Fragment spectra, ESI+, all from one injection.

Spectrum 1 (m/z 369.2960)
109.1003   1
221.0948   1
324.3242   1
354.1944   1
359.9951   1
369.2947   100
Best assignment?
Ion formula C20H42NaO4+; adduct and structure open. Another ion of the same compound would help confirm this. tR 10.7 min.

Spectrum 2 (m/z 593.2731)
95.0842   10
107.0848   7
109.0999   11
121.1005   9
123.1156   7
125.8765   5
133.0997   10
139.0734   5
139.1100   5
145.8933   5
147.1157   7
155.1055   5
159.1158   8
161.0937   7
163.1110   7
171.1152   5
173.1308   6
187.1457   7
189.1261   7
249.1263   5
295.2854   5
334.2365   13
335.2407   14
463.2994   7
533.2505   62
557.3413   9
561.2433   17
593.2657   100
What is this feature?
Losses from the precursor: C2H4O2 to 533.2505. Low-mass fragments fit 173.1308 C13H17+, 171.1152 C13H15+, 159.1158 C12H15+, 155.1055 C9H15O2+, 147.1157 C11H15+, 133.0997 C10H13+, 123.1156 C9H15+, 121.1005 C9H13+, 109.0999 C8H13+, 107.0848 C8H11+. tR 10.8 min.

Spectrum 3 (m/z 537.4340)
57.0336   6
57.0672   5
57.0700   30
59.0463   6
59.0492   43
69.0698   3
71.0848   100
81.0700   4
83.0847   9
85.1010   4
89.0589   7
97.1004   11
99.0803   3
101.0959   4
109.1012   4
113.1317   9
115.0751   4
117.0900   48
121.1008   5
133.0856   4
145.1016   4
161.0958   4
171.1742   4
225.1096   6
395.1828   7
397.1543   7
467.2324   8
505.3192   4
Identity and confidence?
C29H61O8+; most likely C29H60O8 as [M+H]+. No structure assigned. Class: Organooxygen compounds. (p = 0.82). tR 10.8 min.
Chance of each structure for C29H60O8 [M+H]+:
  0.14 CCCCCCCCOCC(C)OCC(C)OCC(C)OCC(C)OCC(C)OCC(C)OCC(C)O (in silico)
  0.86 not listed
Assigned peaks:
  225.1096: C12H17O4+
  121.1008: C9H13+
  117.0900: C6H13O2+
  115.0751: C6H11O2+
  113.1317: C8H17+
  109.1012: C8H13+
  101.0959: C6H13O+
  97.1004: C7H13+
  83.0847: C6H11+
  81.0700: C6H9+
  71.0848: C5H11+
  59.0492: C3H7O+
  57.0700: C4H9+
  57.0336: C3H5O+

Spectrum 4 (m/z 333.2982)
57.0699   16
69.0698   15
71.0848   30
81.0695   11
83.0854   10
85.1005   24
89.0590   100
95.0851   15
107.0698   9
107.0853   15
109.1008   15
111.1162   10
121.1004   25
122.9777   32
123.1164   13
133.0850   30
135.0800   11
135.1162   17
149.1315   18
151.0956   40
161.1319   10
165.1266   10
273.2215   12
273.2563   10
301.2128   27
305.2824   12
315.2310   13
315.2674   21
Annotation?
C19H41O4+; most likely C19H40O4 as [M+H]+. No structure assigned. (p = 0.79). tR 10.5 min.
Chance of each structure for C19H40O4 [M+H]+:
  0.30 2-[2-(2-tridecoxyethoxy)ethoxy]ethanol, CCCCCCCCCCCCCOCCOCCOCCO
  0.06 2-[2-[2-(2-pentyloctoxy)ethoxy]ethoxy]ethanol, CCCCCCC(CCCCC)COCCOCCOCCO
  0.05 2-[2-(2-tridecan-5-yloxyethoxy)ethoxy]ethanol, CCCCCCCCC(CCCC)OCCOCCOCCO
  0.05 2-[2-(2-tridecan-6-yloxyethoxy)ethoxy]ethanol, CCCCCCCC(CCCCC)OCCOCCOCCO
  0.05 2-[2-(2-tridecan-2-yloxyethoxy)ethoxy]ethanol, CCCCCCCCCCCC(C)OCCOCCOCCO
  0.49 not listed
Assigned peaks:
  165.1266: C11H17O+
  161.1319: C12H17+
  151.0956: C6H15O4+
  149.1315: C11H17+
  135.1162: C10H15+
  123.1164: C9H15+
  121.1004: C9H13+
  111.1162: C8H15+
  109.1008: C8H13+
  107.0853: C8H11+
  107.0698: C4H11O3+
  95.0851: C7H11+
  85.1005: C6H13+
  83.0854: C6H11+
  81.0695: C6H9+
  71.0848: C5H11+
  69.0698: C5H9+
  57.0699: C4H9+

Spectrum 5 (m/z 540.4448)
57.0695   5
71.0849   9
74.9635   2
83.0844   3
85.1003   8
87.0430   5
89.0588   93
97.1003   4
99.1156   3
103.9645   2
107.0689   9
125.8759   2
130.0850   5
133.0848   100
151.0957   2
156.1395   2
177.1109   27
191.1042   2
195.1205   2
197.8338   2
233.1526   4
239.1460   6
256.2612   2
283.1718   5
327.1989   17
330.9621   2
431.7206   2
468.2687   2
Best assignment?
[M+NH4]+ of C28H58O8; a weak lead is CCCCCCCCCCCCCCOCCOCCOCCOCCOCCOCCOCCO or something close to it. Class: Organooxygen compounds. (p = 0.58). tR 10.7 min.
Chance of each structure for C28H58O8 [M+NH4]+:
  0.58 CCCCCCCCCCCCCCOCCOCCOCCOCCOCCOCCOCCO
  0.42 not listed
Assigned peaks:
  327.1989: C14H31O8+
  107.0689: C4H11O3+
  87.0430: C4H7O2+
  85.1003: C6H13+
  71.0849: C5H11+
  57.0695: C4H9+

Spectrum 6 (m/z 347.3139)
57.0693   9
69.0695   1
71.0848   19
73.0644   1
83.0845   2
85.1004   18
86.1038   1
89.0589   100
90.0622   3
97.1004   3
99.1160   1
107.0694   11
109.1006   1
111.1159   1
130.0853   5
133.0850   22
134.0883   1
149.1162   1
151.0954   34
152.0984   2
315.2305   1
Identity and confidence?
Likely 2-[2-(2-tetradecoxyethoxy)ethoxy]ethanol, CCCCCCCCCCCCCCOCCOCCOCCO or a close isomer (C20H42O4, [M+H]+). Class: Organooxygen compounds. (p = 0.71). tR 10.7 min.
Chance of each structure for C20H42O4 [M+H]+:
  0.71 2-[2-(2-tetradecoxyethoxy)ethoxy]ethanol, CCCCCCCCCCCCCCOCCOCCOCCO
  0.29 not listed
Assigned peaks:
  151.0954: C6H15O4+
  107.0694: C4H11O3+
  85.1004: C6H13+
  71.0848: C5H11+
  57.0693: C4H9+

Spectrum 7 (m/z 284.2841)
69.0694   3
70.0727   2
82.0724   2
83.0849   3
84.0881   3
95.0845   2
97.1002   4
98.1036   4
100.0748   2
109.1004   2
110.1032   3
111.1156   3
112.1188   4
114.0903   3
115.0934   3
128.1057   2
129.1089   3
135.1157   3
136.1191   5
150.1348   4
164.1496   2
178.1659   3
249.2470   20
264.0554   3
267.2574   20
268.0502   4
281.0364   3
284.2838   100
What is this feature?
Losses from the precursor: NH3 to 267.2574, H2O + NH3 to 249.2470. Low-mass fragments fit 83.0849 C6H11+, 69.0694 C5H9+. tR 10.6 min.

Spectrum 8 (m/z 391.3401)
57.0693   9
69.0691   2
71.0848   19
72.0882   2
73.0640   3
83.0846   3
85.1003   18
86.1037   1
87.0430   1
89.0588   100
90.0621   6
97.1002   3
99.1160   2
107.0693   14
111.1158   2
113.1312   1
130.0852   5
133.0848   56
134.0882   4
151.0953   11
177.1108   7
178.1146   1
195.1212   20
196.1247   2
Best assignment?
[M+H]+ of C22H46O5; a weak lead is 2-[2-[2-(2-tetradecoxyethoxy)ethoxy]ethoxy]ethanol, CCCCCCCCCCCCCCOCCOCCOCCOCCO or something close to it. Class: Organooxygen compounds. (p = 0.64). tR 10.7 min.
Chance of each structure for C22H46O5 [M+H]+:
  0.64 2-[2-[2-(2-tetradecoxyethoxy)ethoxy]ethoxy]ethanol, CCCCCCCCCCCCCCOCCOCCOCCOCCO
  0.36 not listed
Assigned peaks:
  195.1212: C8H19O5+
  151.0953: C6H15O4+
  107.0693: C4H11O3+
  85.1003: C6H13+
  71.0848: C5H11+
  57.0693: C4H9+

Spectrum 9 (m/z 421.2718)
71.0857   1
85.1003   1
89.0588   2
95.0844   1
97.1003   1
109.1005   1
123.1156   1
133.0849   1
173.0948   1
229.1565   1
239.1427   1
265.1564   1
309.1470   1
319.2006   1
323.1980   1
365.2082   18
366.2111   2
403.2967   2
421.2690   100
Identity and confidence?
Ion formula probably C28H37O3+. A better scan would help confirm this. (p = 0.76). tR 10.8 min.
Assigned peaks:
  421.2690: precursor
  365.2082: C24H29O3+
  265.1564: C19H21O+
  173.0948: C12H13O+
  109.1005: C8H13+

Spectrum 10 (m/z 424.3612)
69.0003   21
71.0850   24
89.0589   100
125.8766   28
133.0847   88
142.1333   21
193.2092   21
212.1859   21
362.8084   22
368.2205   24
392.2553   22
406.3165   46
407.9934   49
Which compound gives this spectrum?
[M+NH4]+ of C22H46O6; a weak lead is Laureth-5, CCCCCCCCCCCCOCCOCCOCCOCCOCCO or something close to it. tR 10.8 min.

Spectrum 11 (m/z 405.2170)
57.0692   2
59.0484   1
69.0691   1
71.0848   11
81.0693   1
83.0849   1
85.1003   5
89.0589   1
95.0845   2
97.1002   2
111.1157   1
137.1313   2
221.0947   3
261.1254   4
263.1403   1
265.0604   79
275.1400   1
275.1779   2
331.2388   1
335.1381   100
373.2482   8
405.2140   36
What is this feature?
C23H34O4P+; most likely C23H33O4P as [M+H]+. No structure assigned. Class: Organic phosphoric acids and derivatives. (p = 0.84). tR 10.6 min.
Chance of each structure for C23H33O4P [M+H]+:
  0.17 CCC(C)(C)c1ccc(OP(=O)(OC)Oc2ccc(C(C)(C)CC)cc2)cc1 (in silico)
  0.83 not listed
Assigned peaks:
  405.2140: precursor
  335.1381: C18H24O4P+
  265.0604: C13H14O4P+
  85.1003: C6H13+
  71.0848: C5H11+

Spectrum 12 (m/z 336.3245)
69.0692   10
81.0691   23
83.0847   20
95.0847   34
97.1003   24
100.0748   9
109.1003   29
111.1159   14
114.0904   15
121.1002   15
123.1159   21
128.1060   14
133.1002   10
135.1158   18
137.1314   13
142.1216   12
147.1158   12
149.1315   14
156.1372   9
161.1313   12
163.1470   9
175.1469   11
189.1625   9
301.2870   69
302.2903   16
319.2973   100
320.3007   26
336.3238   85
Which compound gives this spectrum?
Tentatively the lipid FA 22:2 amide (C22H41NO, [M+H]+). (p = 0.62). tR 10.6 min.
Assigned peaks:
  336.3238: precursor
  319.2973: C22H39O+
  301.2870: C22H37+
  175.1469: C13H19+
  163.1470: C12H19+
  161.1313: C12H17+
  156.1372: C9H18NO+
  149.1315: C11H17+
  147.1158: C11H15+
  142.1216: C8H16NO+
  137.1314: C10H17+
  135.1158: C10H15+
  133.1002: C10H13+
  128.1060: C7H14NO+
  123.1159: C9H15+
  121.1002: C9H13+
  114.0904: C6H12NO+
  111.1159: C8H15+
  109.1003: C8H13+
  100.0748: C5H10NO+
  97.1003: C7H13+
  95.0847: C7H11+
  83.0847: C6H11+
  81.0691: C6H9+
  69.0692: C5H9+

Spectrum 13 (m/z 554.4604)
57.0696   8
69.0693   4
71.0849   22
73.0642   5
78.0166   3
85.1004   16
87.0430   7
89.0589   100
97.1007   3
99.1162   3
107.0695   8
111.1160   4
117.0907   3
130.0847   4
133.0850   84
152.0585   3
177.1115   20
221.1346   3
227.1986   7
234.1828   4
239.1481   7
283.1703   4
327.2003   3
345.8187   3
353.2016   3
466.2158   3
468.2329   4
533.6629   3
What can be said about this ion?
[M+NH4]+ of C29H60O8; a weak lead is CCCCCCCCCCCCCCCOCCOCCOCCOCCOCCOCCOCCO or something close to it. Class: Organooxygen compounds. (p = 0.62). tR 10.9 min.
Chance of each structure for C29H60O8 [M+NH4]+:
  0.62 CCCCCCCCCCCCCCCOCCOCCOCCOCCOCCOCCOCCO
  0.38 not listed
Assigned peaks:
  234.1828: C15H24NO+
  227.1986: C14H27O2+
  111.1160: C8H15+
  107.0695: C4H11O3+
  87.0430: C4H7O2+
  85.1004: C6H13+
  73.0642: C4H9O+
  71.0849: C5H11+
  57.0696: C4H9+

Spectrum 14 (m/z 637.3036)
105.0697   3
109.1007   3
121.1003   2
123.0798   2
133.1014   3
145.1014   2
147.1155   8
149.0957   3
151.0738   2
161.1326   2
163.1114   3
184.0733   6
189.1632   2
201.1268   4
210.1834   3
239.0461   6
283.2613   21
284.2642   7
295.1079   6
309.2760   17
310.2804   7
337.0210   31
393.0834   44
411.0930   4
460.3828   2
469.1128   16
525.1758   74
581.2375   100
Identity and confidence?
Tentatively CC(C)(C)c1ccc(OP2(=O)OCC3(CO2)COP(=O)(Oc2ccc(C(C)(C)C)cc2C(C)(C)C)OC3)c(C(C)(C)C)c1 (C33H50O8P2, [M+H]+). A better scan would help confirm this. (p = 0.60). tR 10.5 min.
Chance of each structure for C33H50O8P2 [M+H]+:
  0.60 CC(C)(C)c1ccc(OP2(=O)OCC3(CO2)COP(=O)(Oc2ccc(C(C)(C)C)cc2C(C)(C)C)OC3)c(C(C)(C)C)c1
  0.40 not listed
Assigned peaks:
  581.2375: C29H43O8P2+
  525.1758: C25H35O8P2+
  469.1128: C21H27O8P2+
  393.0834: C15H23O8P2+
  337.0210: C11H15O8P2+
  309.2760: C20H37O2+
  295.1079: C15H20O4P+
  283.2613: C18H35O2+
  147.1155: C11H15+

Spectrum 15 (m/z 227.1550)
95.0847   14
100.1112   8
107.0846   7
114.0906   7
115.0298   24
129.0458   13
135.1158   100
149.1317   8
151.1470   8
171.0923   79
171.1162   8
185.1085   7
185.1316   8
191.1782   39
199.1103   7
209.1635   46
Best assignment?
Ion formula probably C14H24Cl+. (p = 0.66). tR 10.9 min.
Assigned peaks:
  191.1782: C14H23+
  185.1085: C11H18Cl+
  171.0923: C10H16Cl+
  151.1470: C11H19+
  149.1317: C11H17+
  135.1158: C10H15+
  129.0458: C7H10Cl+
  115.0298: C6H8Cl+
  107.0846: C8H11+
  95.0847: C7H11+

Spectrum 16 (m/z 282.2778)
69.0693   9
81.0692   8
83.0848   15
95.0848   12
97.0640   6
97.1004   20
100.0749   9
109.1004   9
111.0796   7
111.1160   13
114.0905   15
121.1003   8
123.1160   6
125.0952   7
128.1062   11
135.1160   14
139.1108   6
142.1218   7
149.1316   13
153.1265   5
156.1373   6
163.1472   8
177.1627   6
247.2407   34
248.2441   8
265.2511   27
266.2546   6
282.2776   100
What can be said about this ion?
Tentatively the lipid FA 18:1 amide (C18H35NO, [M+H]+). (p = 0.52). tR 10.5 min.
Assigned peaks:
  282.2776: precursor
  265.2511: C18H33O+
  247.2407: C18H31+
  156.1373: C9H18NO+
  153.1265: C10H17O+
  149.1316: C11H17+
  142.1218: C8H16NO+
  139.1108: C9H15O+
  135.1160: C10H15+
  128.1062: C7H14NO+
  125.0952: C8H13O+
  123.1160: C9H15+
  121.1003: C9H13+
  114.0905: C6H12NO+
  111.1160: C8H15+
  111.0796: C7H11O+
  109.1004: C8H13+
  100.0749: C5H10NO+
  97.1004: C7H13+
  97.0640: C6H9O+
  95.0848: C7H11+
  83.0848: C6H11+
  81.0692: C6H9+
  69.0693: C5H9+

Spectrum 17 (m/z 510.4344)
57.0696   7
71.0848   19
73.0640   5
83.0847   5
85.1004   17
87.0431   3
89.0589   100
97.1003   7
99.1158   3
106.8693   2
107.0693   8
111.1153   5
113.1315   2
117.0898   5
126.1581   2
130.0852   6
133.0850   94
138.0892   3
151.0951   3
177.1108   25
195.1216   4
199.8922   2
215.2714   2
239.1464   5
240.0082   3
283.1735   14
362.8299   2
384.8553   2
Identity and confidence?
[M+NH4]+ of C27H56O7; a weak lead is CCCCCCCCCCCCCCCOCCOCCOCCOCCOCCOCCO or something close to it. Class: Organooxygen compounds. (p = 0.63). tR 10.9 min.
Chance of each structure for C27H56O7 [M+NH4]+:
  0.63 CCCCCCCCCCCCCCCOCCOCCOCCOCCOCCOCCO
  0.37 not listed
Assigned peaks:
  283.1735: C12H27O7+
  239.1464: C10H23O6+
  195.1216: C8H19O5+
  117.0898: C6H13O2+
  111.1153: C8H15+
  107.0693: C4H11O3+
  97.1003: C7H13+
  85.1004: C6H13+
  83.0847: C6H11+
  73.0640: C4H9O+
  71.0848: C5H11+
  57.0696: C4H9+

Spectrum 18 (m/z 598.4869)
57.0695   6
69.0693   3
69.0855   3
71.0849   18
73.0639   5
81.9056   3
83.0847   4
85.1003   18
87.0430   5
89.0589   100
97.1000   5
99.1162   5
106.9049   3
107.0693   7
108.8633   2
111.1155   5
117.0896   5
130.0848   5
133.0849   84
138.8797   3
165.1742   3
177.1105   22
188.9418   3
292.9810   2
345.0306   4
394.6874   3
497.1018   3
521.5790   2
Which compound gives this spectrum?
[M+NH4]+ of C31H64O9; a weak lead is CCCCCCCCCCCCCCCOCCOCCOCCOCCOCCOCCOCCOCCO or something close to it. Class: Organooxygen compounds. (p = 0.65). tR 10.9 min.
Chance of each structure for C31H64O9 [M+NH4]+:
  0.65 CCCCCCCCCCCCCCCOCCOCCOCCOCCOCCOCCOCCOCCO
  0.35 not listed
Assigned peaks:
  117.0896: C6H13O2+
  111.1155: C8H15+
  107.0693: C4H11O3+
  99.1162: C7H15+
  97.1000: C7H13+
  87.0430: C4H7O2+
  85.1003: C6H13+
  83.0847: C6H11+
  73.0639: C4H9O+
  71.0849: C5H11+
  57.0695: C4H9+

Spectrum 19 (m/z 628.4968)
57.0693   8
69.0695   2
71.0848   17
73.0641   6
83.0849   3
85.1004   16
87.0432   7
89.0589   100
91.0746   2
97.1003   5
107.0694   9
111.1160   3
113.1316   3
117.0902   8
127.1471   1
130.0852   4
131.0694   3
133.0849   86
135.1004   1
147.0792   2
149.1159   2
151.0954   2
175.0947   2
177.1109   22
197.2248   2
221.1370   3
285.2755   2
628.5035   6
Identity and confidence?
C32H70NO10+; most likely C32H66O10 as [M+NH4]+. No structure assigned. Class: Organooxygen compounds. (p = 0.98). tR 10.6 min.
Chance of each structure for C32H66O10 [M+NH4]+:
  0.30 CCCCCCCCCCCCCCOCCOCCOCCOCCOCCOCCOCCOCCOCCO
  0.70 not listed
Assigned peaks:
  177.1109: C8H17O4+
  133.0849: C6H13O3+
  117.0902: C6H13O2+
  107.0694: C4H11O3+
  97.1003: C7H13+
  89.0589: C4H9O2+
  87.0432: C4H7O2+
  85.1004: C6H13+
  73.0641: C4H9O+
  71.0848: C5H11+
  57.0693: C4H9+

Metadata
Source given for the study: environmental samples
Acquired on: LTQ Orbitrap Elite
Material: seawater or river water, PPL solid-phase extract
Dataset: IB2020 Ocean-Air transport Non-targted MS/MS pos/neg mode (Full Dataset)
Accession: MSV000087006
